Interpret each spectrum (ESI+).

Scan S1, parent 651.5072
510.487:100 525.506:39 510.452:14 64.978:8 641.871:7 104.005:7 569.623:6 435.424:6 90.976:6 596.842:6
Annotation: Likely formula C34H71N2O7P ([M+H]+, ion C34H72N2O7P+). Class: Organic phosphoric acids and derivatives. A better scan would help confirm this. Estimated probability 0.92. RT 7.8 min.
Annotated peaks: 510.487: C32H64NO3+ | 510.452: C31H60NO4+

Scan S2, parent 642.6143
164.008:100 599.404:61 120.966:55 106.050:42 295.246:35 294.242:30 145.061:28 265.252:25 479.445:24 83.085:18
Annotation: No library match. Formula: undetermined. By mass alone: 145.061 C5H9N2O3+, 106.050 C3H8NO3+, 83.085 C6H11+. RT 8.2 min.

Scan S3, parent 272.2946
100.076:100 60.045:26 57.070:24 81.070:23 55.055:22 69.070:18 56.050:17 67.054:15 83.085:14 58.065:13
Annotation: The ion is C17H38NO+. Estimated probability 0.99. RT 4.0 min.
Annotated peaks: 83.085: C6H11+ | 81.070: C6H9+ | 69.070: C5H9+ | 67.054: C5H7+ | 57.070: C4H9+ | 55.055: C4H7+

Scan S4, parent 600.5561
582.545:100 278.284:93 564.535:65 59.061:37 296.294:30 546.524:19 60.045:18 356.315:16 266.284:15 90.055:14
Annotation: Probably Cer 36:0;O4, C36H73NO5, as [M+H]+. Estimated probability 0.77. RT 8.1 min.
Annotated peaks: 582.545: C36H72NO4+ loss of H2O | 564.535: C36H70NO3+ loss of 2 H2O | 546.524: C36H68NO2+ loss of 3 H2O | 356.315: C21H42NO3+ | 296.294: C19H38NO+ | 278.284: C19H36N+ | 266.284: C18H36N+ | 90.055: C3H8NO2+ | 60.045: C2H6NO+

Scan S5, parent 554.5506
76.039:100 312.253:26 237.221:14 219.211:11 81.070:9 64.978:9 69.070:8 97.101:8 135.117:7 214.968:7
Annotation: Likely formula C35H71NO3 ([M+H]+, ion C35H72NO3+). A better scan would help confirm this. Estimated probability 0.81. RT 8.5 min.
Annotated peaks: 237.221: C16H29O+ | 219.211: C16H27+ | 135.117: C10H15+ | 97.101: C7H13+ | 81.070: C6H9+ | 76.039: C2H6NO2+ | 69.070: C5H9+

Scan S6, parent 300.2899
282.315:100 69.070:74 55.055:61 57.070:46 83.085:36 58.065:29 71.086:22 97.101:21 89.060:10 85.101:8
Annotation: The ion is C18H38NO2+. Estimated probability 0.99. RT 4.8 min.
Annotated peaks: 97.101: C7H13+ | 85.101: C6H13+ | 83.085: C6H11+ | 71.086: C5H11+ | 69.070: C5H9+ | 58.065: C3H8N+ | 57.070: C4H9+ | 55.055: C4H7+

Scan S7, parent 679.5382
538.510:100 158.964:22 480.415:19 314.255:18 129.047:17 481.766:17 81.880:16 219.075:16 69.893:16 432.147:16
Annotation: A weak lead: PE-Cer 34:0;O3, C36H75N2O7P, [M+H]+. RT 7.7 min.

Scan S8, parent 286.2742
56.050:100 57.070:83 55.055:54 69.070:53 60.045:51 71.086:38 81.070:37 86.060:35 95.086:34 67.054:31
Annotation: Likely formula C17H35NO2 ([M+H]+, ion C17H36NO2+). Estimated probability 0.89. RT 4.2 min.
Annotated peaks: 95.086: C7H11+ | 86.060: C4H8NO+ | 81.070: C6H9+ | 71.086: C5H11+ | 69.070: C5H9+ | 67.054: C5H7+ | 60.045: C2H6NO+ | 57.070: C4H9+ | 56.050: C3H6N+ | 55.055: C4H7+

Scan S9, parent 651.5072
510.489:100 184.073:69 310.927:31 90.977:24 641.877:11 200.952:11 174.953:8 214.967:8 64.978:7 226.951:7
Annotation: Best ion formula, uncertain: C34H72N2O7P+. Estimated probability 0.79. RT 7.4 min.
Annotated peaks: 510.489: C32H64NO3+ | 184.073: C5H15NO4P+

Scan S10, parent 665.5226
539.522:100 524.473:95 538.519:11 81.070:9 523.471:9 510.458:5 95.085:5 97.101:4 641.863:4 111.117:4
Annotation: The ion is C35H74N2O7P+. A better scan would help confirm this. RT 8.2 min.

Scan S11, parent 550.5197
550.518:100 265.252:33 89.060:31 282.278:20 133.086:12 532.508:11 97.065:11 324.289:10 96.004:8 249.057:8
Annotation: Best ion formula, uncertain: C35H68NO3+. Estimated probability 0.63. RT 8.3 min.
Annotated peaks: 550.518: C35H68NO3+ (precursor) | 532.508: C35H66NO2+ loss of H2O | 324.289: C20H38NO2+ | 265.252: C18H33O+ | 97.065: C6H9O+

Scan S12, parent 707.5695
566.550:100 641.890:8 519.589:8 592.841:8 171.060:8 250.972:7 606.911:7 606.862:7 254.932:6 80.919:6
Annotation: Probably PE-Cer 36:0;O3, C38H79N2O7P, as [M+H]+. Estimated probability 0.73. RT 8.4 min.
Annotated peaks: 566.550: C36H72NO3+

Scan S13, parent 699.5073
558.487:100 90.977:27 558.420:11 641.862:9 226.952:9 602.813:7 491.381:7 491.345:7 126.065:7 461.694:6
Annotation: Probably PE-Cer 36:4;O3, C38H71N2O7P, as [M+H]+. A better scan would help confirm this. Estimated probability 0.73. RT 7.3 min.
Annotated peaks: 558.487: C36H64NO3+ | 558.420: C35H59O3P+•

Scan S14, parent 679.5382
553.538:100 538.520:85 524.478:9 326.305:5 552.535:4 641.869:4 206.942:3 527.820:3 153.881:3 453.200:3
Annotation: Best ion formula, uncertain: C36H76N2O7P+. RT 8.4 min.

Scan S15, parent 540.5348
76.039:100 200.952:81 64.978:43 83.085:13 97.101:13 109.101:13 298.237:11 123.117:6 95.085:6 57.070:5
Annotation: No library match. Formula: undetermined. By mass alone: 123.117 C9H15+, 109.101 C8H13+, 97.101 C7H13+, 95.085 C7H11+, 83.085 C6H11+, 76.039 C2H6NO2+, 57.070 C4H9+. RT 8.2 min.

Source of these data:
Organism listed for the study: Bacteroidetes
MS platform: Q Exactive
Preparation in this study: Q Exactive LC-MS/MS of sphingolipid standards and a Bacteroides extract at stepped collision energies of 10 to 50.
Method: MS/MS collision energy 30
Genotype: wild type
Title: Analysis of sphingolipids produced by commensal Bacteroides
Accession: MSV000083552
